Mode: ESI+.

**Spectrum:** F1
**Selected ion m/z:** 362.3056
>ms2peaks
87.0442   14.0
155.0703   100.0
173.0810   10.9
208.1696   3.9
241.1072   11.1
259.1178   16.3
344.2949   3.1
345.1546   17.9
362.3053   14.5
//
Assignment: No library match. No formula scored well. Low-mass fragments fit 155.0703 C8H11O3+, 87.0442 C4H7O2+. Eluted at 8.1 min.

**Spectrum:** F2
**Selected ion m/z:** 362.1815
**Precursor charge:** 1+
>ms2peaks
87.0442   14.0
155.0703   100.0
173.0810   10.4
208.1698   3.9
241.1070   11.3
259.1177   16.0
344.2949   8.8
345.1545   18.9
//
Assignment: [M+NH4]+ of C16H24O8; best candidate, uncertain: CC1CC(=O)OC(C)CC(=O)OC(C)CC(=O)OC(C)CC(=O)O1. Eluted at 8.2 min.
Structure candidates for C16H24O8 [M+NH4]+, most likely first: 0.52 CC1CC(=O)OC(C)CC(=O)OC(C)CC(=O)OC(C)CC(=O)O1; 0.48 something else

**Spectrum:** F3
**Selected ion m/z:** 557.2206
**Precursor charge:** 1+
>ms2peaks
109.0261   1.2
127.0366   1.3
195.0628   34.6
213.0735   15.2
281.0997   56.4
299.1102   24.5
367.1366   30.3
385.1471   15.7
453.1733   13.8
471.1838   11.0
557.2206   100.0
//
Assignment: [M+Na]+ of C24H38O13, probably CC(O)CC(=O)OC(C)CC(=O)OC(C)CC(=O)OC(C)CC(=O)OC(C)CC(=O)OC(C)CC(=O)O. Eluted at 8.1 min.
Structure candidates for C24H38O13 [M+Na]+, most likely first: 0.79 CC(O)CC(=O)OC(C)CC(=O)OC(C)CC(=O)OC(C)CC(=O)OC(C)CC(=O)OC(C)CC(=O)O; 0.21 something else

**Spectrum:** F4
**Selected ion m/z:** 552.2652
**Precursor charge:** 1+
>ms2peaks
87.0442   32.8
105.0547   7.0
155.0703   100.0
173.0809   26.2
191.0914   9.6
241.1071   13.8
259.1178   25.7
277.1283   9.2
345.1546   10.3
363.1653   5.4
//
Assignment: [M+NH4]+ of C24H38O13, probably CC(O)CC(=O)OC(C)CC(=O)OC(C)CC(=O)OC(C)CC(=O)OC(C)CC(=O)OC(C)CC(=O)O. Eluted at 8.1 min.
Structure candidates for C24H38O13 [M+NH4]+, most likely first: 0.76 CC(O)CC(=O)OC(C)CC(=O)OC(C)CC(=O)OC(C)CC(=O)OC(C)CC(=O)OC(C)CC(=O)O; 0.24 something else

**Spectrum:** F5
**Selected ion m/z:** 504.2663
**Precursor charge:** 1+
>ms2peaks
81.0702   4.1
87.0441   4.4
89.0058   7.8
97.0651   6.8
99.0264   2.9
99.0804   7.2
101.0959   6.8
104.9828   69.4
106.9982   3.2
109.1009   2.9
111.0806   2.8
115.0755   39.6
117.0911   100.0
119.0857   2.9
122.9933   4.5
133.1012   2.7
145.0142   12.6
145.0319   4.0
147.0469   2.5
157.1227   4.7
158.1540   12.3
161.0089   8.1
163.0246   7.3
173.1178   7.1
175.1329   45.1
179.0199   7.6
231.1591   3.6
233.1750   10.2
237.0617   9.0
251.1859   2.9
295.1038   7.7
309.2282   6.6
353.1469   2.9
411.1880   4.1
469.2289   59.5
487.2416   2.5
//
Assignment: Best ion formula, uncertain: C21H46NO8S2+. Eluted at 8.1 min.

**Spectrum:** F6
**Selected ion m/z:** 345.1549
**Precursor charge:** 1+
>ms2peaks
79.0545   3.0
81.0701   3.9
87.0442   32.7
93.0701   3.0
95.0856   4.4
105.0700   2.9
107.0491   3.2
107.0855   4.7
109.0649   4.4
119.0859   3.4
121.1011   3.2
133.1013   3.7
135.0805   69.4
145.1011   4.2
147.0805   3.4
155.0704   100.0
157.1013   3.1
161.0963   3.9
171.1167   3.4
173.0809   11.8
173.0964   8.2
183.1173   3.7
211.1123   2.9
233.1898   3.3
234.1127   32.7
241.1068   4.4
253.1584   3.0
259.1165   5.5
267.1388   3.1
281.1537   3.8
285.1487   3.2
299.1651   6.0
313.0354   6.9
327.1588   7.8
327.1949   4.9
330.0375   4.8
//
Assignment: Best ion formula, uncertain: C16H25O8+. Eluted at 8.1 min.

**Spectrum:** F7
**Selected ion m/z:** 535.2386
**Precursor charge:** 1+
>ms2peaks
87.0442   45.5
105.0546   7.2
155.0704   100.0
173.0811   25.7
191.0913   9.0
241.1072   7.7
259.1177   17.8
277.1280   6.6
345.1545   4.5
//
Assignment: [M+H]+ of C24H38O13, probably CC(O)CC(=O)OC(C)CC(=O)OC(C)CC(=O)OC(C)CC(=O)OC(C)CC(=O)OC(C)CC(=O)O. Eluted at 8.1 min.
Structure candidates for C24H38O13 [M+H]+, most likely first: 0.72 CC(O)CC(=O)OC(C)CC(=O)OC(C)CC(=O)OC(C)CC(=O)OC(C)CC(=O)OC(C)CC(=O)O; 0.28 something else

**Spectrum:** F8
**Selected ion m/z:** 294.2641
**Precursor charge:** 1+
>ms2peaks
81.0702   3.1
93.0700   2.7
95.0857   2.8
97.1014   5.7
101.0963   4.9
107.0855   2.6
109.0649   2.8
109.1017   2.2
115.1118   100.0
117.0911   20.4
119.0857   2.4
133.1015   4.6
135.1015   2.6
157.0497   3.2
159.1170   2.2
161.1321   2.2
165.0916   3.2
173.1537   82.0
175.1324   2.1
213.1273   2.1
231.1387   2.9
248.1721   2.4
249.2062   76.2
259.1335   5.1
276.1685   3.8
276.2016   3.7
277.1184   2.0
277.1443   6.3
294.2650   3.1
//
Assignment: Likely formula C15H32O4 ([M+NH4]+, ion C15H36NO4+). Eluted at 8.1 min.
Structure candidates for C15H32O4 [M+NH4]+, most likely first: 0.11 1-[2-[2-(2-ethoxypropoxy)propoxy]propoxy]butane, CCCCOCC(C)OCC(C)OCC(C)OCC; 0.89 something else

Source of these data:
Source given for the study: environmental samples
Instrument: Q Exactive
Study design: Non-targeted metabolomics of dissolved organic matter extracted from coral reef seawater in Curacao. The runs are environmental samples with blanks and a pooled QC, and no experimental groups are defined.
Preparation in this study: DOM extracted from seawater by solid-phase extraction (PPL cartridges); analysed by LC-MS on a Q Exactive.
Setting: coral reef
Method: Q Exactive LC-MS
Material: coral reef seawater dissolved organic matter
Extract: solid-phase extraction (PPL)
Study: DOM - Curacao Coral Reef
Keywords: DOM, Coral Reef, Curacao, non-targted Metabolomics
